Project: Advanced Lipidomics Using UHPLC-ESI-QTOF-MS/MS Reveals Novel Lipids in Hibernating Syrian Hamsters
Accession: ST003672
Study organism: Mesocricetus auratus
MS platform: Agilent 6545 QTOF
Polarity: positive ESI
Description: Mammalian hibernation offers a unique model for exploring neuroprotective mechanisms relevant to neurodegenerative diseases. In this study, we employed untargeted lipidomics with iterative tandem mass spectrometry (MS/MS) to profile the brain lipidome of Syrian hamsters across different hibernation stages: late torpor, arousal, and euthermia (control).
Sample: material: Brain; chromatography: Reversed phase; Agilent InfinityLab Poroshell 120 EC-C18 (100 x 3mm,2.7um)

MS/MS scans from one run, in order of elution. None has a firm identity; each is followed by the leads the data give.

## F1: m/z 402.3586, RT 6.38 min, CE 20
69.0703:5[C5H9+] 89.0593:10 103.0377:9 111.0392:3 128.9536:7 129.0167:5 133.0840:4 157.0099:5 185.0165:4 190.9399:5 283.2631:100[C18H35O2+ (C5H13NO2 lost)] 284.2086:7 284.2671:4 402.3565:9[precursor]
What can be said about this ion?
Ion formula probably C23H48NO4+.

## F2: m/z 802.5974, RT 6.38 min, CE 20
59.0601:5 184.0726:56[C5H15NO4P+] 204.0368:6 712.9243:8 802.5946:100[precursor]
Best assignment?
Ion C44H85NO9P+, likely [M+H]+ of C44H84NO9P; structure open.

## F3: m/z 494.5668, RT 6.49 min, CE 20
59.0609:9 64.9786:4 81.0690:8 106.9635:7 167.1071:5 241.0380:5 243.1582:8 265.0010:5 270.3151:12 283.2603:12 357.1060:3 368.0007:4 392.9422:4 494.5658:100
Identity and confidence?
Ion formula probably C34H72N+.

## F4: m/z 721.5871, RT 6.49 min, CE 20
59.0600:60[C2H7N2+] 133.0851:3 184.0731:100[C5H15NO4P+] 285.1826:4 406.9916:3 450.9154:4 574.1681:5 721.5863:16[precursor]
Identity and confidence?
Ion formula probably C39H82N2O7P+.

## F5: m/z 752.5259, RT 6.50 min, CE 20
71.0845:6[C5H11+] 79.0559:8 105.0701:6[C8H9+] 146.9831:7[C4H4O4P+] 169.0275:8 181.0985:8[C7H18O3P+] 213.1666:4 311.2408:5 313.2743:11[C19H37O3+] 361.2706:4 407.2553:11[C20H40O6P+] 590.9478:4 623.5022:100 624.5093:21[C37H71NO4P+ (C5H4O4 lost)]
Identity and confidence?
Ion formula probably C42H75NO8P+.

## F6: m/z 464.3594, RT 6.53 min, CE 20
57.0689:16[C4H9+] 59.0615:6 103.0765:3 128.9539:6 133.0880:10 149.0214:4 164.9211:5 171.1382:100[C10H19O2+] 172.1414:4 241.0007:5 420.2112:4 429.2954:4
What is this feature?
Ion formula probably C24H50NO7+. This spectrum alone may not be enough to confirm it.
Possible structures for C24H46O7 [M+NH4]+ (probability): Tetraethylene glycol di(2-ethylhexanoate), CCCCC(CC)C(=O)OCCOCCOCCOCCOC(=O)C(CC)CCCC: 0.48; 2-[2-[2-(2-octanoyloxyethoxy)ethoxy]ethoxy]ethyl octanoate, CCCCCCCC(=O)OCCOCCOCCOCCOC(=O)CCCCCCC: 0.03; something else: 0.49

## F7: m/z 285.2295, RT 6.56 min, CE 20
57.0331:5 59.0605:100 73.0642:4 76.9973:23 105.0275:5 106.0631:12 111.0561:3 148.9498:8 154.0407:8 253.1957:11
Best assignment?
Low-mass fragments fit 59.0605 C2H7N2+, 57.0331 C3H5O+. Candidate ion formulas, none certain: C14H29N4O2+, score 0.10. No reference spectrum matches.

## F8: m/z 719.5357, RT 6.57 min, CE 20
59.0609:100[C2H7N2+]
Annotation?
Ion formula probably C38H76N2O8P+. This ion alone may not settle the call.

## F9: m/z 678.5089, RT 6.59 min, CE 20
55.0540:4 59.0591:7 124.0940:3 131.0711:3 169.0271:4 315.1780:4 405.2409:4 549.4871:100[C35H65O4+ (CH8NO4P lost)] 550.4894:14
Annotation?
Ion C36H73NO8P+, likely [M+NH4]+ of C36H69O8P; structure open. Likely class: Glycerophospholipids.
Possible structures for C36H69O8P [M+NH4]+ (probability): CCCCCCC=CCCCCCCCC(=O)OC(COC(=O)CCCCCCCCCCCCCCC)COP(=O)(O)OC: 0.30; something else: 0.70

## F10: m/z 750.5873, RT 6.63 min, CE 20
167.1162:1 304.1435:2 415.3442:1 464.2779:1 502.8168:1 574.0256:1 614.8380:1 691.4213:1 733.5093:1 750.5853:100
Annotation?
Ion formula C42H81NNaO8+; adduct and structure open. This ion alone may not settle the call.

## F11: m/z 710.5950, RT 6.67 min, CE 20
264.2690:88[C18H34N+] 265.2668:4 301.8680:9 314.2836:3 323.2021:3 414.9684:7 490.0659:4 518.5205:6 531.3268:9 590.8967:11 607.1345:4 675.4313:3 692.5908:6 710.5919:100[precursor]
Which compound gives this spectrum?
Ion formula probably C42H80NO7+.

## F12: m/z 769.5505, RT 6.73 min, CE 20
59.0610:100[C2H7N2+] 86.0573:3 461.2716:4 725.0605:4
Best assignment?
Ion formula probably C42H78N2O8P+. This ion alone may not settle the call.

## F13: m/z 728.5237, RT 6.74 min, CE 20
120.9885:4 264.2673:6 269.2256:3 309.3183:4 313.2735:16[C19H37O3+] 343.2611:3 407.2588:5 416.8758:5 530.5267:3 548.5370:9 599.5037:100[C39H67O4+ (CH8NO4P lost)] 600.5069:12 710.5914:10
Identity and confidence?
[M+NH4]+ of C40H71O8P; probably CCC=CCC=CCC=CCC=CCCCCCCC(=O)OC(COC(=O)CCCCCCCCCCCCCCC)COP(=O)(O)OC or a near isomer.

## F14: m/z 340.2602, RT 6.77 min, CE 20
71.0868:16 85.0638:9[C5H9O+] 96.0798:28[C6H10N+] 107.0857:13[C8H11+] 113.1072:15[C6H13N2+] 114.0927:14 128.9499:10 209.1642:48[C12H21N2O+ (C6H13NO2 lost)] 213.1973:27 223.1472:8 226.1953:19 227.1740:17 322.2482:100[C18H32N3O2+ (H2O lost)] 340.2589:78[precursor]
Which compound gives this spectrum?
Ion formula probably C18H34N3O3+. This spectrum alone may not be enough to confirm it.
Possible structures for C18H33N3O3 [M+H]+ (probability): O=C1CCCCCNC(=O)CCCCCNC(=O)CCCCCN1: 0.43; something else: 0.57

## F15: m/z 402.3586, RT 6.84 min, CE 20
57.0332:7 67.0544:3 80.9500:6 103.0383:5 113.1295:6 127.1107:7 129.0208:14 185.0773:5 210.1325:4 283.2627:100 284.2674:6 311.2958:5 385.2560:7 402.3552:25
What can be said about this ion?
Candidate ion formulas, none certain: C23H48NO4+, score 0.67. Under C23H48NO4+: fragments: 283.2627 C18H35O2+, 127.1107 C8H15O+, 103.0383 C4H7O3+, 57.0332 C3H5O+. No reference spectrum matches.

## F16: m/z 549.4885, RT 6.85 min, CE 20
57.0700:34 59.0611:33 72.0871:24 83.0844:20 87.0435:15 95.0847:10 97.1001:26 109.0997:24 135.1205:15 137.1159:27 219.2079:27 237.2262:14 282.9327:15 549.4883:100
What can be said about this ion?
Low-mass fragments fit 87.0435 C4H7O2+, 57.0700 C4H9+. No confident formula. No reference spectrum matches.

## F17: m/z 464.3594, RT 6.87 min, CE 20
57.0713:6 59.0592:12 133.0896:9 165.0912:5[C10H13O2+] 171.1383:100[C10H19O2+] 190.9400:3 383.1165:3
Identity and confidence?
Ion formula probably C24H50NO7+. This spectrum alone may not be enough to confirm it.
Possible structures for C24H46O7 [M+NH4]+ (probability): Tetraethylene glycol di(2-ethylhexanoate), CCCCC(CC)C(=O)OCCOCCOCCOCCOC(=O)C(CC)CCCC: 0.48; 2-[2-[2-(2-octanoyloxyethoxy)ethoxy]ethoxy]ethyl octanoate, CCCCCCCC(=O)OCCOCCOCCOCCOC(=O)CCCCCCC: 0.03; something else: 0.49

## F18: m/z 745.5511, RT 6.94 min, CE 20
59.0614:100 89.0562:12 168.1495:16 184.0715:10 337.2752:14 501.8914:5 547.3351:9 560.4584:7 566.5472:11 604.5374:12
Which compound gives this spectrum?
Ion formula probably C40H78N2O8P+.

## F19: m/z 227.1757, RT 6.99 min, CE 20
55.0568:8 58.0641:5[C3H8N+ (C9H15NO2 lost)] 70.0649:5[C4H8N+ (C8H15NO2 lost)] 76.9965:4 83.0858:17[C6H11+ (C6H12N2O2 lost)] 96.0806:14[C6H10N+ (C6H13NO2 lost)] 100.1129:100[C6H14N+ (C6H9NO2 lost)] 128.9498:9 139.0036:8 209.1593:6 227.1743:9[precursor]
Identity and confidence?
Ion formula probably C12H23N2O2+. A better scan would help confirm this.

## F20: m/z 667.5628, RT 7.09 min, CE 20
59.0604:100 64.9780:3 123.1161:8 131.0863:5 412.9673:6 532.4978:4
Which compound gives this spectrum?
Low-mass fragments fit 123.1161 C9H15+, 59.0604 C2H7N2+. No confident formula. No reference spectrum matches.

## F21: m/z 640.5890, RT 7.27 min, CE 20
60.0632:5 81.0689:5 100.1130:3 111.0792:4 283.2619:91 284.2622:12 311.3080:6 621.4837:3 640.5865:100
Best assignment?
Candidate ion formulas, none certain: C39H78NO5+, score 0.63. Under C39H78NO5+: assigned ions: 283.2619 C18H35O2+, 81.0689 C6H9+. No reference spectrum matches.

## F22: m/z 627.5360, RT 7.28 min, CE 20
43.0556:4 59.0616:4 71.0862:4[C5H11+] 79.0536:9[C6H7+] 83.0465:4 85.1020:8[C6H13+] 117.0672:4 119.0865:6 123.1181:4 133.0999:6 147.1140:4 203.1805:11 341.3054:47[C21H41O3+] 627.5323:100[precursor]
Best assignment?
Ion formula probably C41H71O4+.

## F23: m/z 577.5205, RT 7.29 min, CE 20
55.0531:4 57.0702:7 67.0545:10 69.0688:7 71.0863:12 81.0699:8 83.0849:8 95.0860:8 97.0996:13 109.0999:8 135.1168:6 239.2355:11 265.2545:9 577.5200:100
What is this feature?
Ion formula C37H69O4+; adduct and structure open.

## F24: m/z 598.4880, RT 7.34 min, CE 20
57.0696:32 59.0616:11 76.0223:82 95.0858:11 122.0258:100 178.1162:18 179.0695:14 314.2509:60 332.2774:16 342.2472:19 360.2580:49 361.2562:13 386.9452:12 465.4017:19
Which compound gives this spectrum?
Low-mass fragments fit 95.0858 C7H11+, 57.0696 C4H9+. No confident formula. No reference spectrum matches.

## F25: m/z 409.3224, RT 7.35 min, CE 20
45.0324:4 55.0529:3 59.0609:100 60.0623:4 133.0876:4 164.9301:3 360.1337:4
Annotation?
Low-mass fragments fit 59.0609 C2H7N2+. Candidate ion formulas, none certain: C27H41N2O+, score 0.42. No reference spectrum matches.

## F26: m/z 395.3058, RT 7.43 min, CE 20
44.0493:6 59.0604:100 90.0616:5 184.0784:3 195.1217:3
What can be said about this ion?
Low-mass fragments fit 59.0604 C2H7N2+, 44.0493 C2H6N+. No confident formula. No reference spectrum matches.

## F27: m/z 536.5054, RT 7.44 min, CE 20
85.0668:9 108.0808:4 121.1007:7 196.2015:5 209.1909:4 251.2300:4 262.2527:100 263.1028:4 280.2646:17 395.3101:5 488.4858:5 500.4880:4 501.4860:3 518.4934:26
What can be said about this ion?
Mass differences fit H2O to 518.4934. Candidate ion formulas, none certain: C34H66NO3+, score 0.93. The first would be C34H65NO3 as [M+H]+. Under C34H66NO3+: fragments: 518.4934 C34H64NO2+, 262.2527 C18H32N+, 121.1007 C9H13+. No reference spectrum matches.

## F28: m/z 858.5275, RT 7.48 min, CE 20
57.0706:2[C4H9+] 60.0596:2 115.0811:3 129.0721:2 184.0678:1 207.9979:20[C3H8NNaO6P+] 473.0452:2 651.5363:4[C43H71O4+] 673.5132:17 674.5121:3 771.4874:1 772.5008:2 840.6451:2 858.5259:100[precursor]
Identity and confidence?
A weak lead: PS 40:6, C46H78NO10P, [M+Na]+.

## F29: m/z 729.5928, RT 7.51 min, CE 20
184.0731:100[C5H15NO4P+] 729.5906:14[precursor]
What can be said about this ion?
Ion C41H82N2O6P+, likely [M+H]+ of C41H81N2O6P; structure open.
